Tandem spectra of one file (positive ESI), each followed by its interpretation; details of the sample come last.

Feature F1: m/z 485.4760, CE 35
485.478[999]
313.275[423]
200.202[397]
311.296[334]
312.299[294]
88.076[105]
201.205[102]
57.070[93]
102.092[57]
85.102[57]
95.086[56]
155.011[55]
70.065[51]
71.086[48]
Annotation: Composition C30H62NO3+; not identified further. The selected precursor is its M+1 isotope peak. RT = 11.4 min

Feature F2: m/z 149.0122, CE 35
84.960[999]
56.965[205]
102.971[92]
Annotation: Probably not a sample metabolite as such: calcium adduct ion, CaC3H9O4+. RT = 11.3 min

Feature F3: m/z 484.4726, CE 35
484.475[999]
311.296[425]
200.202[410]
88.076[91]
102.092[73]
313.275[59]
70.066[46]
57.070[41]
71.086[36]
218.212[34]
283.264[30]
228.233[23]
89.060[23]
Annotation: Composition C30H62NO3+; not identified further. A better scan would help confirm this. RT = 11.3 min.
Peak formulas, by exact mass: 57.070 C4H9+ | 71.086 C5H11+ | 200.202 C12H26NO+ | 218.212 C12H28NO2+ | 228.233 C14H30NO+ | 283.264 C18H35O2+ | 311.296 C20H39O2+ | 313.275 C19H37O3+ | 484.475 C30H62NO3+ (precursor)

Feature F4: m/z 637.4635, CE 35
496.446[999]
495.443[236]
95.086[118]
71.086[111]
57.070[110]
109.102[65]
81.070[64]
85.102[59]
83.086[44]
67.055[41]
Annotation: Composition C33H67NO8P+; not identified further. The selected precursor is its M+1 isotope peak. RT = 11.3 min

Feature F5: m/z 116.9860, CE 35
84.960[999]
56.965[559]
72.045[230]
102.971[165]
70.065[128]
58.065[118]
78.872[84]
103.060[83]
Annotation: Reads as inorganic or metal-containing ion. RT = 11.3 min

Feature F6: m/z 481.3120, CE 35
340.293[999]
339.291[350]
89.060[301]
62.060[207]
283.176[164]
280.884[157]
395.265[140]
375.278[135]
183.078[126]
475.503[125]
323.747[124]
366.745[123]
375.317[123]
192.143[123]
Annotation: Composition C23H47NO7P+; not identified further. The selected precursor is its M+1 isotope peak. RT = 11.3 min

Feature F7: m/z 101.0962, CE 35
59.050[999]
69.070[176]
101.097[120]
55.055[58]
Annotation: Likely formula C6H12O ([M+H]+, ion C6H13O+). Class: Organooxygen compounds. RT = 11.3 min.
Chance of each structure for C6H12O [M+H]+: Methyl isobutyl ketone, CC(=O)CC(C)C: 0.30 | 1-methoxypent-1-ene, CCCC=COC: 0.21 | 1-methoxy-3-methylbut-1-ene, COC=CC(C)C: 0.07 | not listed: 0.42
Peak formulas, by exact mass: 55.055 C4H7+ loss of C2H6O | 59.050 C3H7O+ loss of C3H6 | 69.070 C5H9+ loss of CH4O | 101.097 C6H13O+ (precursor)

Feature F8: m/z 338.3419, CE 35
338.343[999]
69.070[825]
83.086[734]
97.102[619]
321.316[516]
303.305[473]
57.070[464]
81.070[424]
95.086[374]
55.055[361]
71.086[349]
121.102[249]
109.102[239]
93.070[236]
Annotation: Likely formula C22H43NO ([M+H]+, ion C22H44NO+). Class: Fatty Acyls. RT = 11.3 min.
Peak formulas, by exact mass: 55.055 C4H7+ | 57.070 C4H9+ | 69.070 C5H9+ | 71.086 C5H11+ | 81.070 C6H9+ | 83.086 C6H11+ | 93.070 C7H9+ | 95.086 C7H11+ | 97.102 C7H13+ | 109.102 C8H13+ | 121.102 C9H13+ | 303.305 C22H39+ loss of H2O + NH3 | 321.316 C22H41O+ loss of NH3 | 338.343 C22H44NO+ (precursor)

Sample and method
Organism: Vibrio cholerae
Mass spectrometer: Thermo Fusion Orbitrap
Run details: method: rp pos; material: bacterial cells; strain: N16961 background
Project: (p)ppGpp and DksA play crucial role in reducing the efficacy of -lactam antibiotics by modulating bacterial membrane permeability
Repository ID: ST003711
